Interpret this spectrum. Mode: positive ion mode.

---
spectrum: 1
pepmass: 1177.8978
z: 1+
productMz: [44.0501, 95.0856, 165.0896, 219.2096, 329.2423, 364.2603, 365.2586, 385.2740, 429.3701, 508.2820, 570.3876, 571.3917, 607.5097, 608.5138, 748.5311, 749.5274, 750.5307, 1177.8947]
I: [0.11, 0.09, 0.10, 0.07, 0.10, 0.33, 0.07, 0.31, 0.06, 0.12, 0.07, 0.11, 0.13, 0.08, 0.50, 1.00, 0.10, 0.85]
By mass alone: 95.0856 C7H11+, 44.0501 C2H6N+.

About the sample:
Species: Homo sapiens
MS platform: 6545 Q-TOF LC/MS
Project: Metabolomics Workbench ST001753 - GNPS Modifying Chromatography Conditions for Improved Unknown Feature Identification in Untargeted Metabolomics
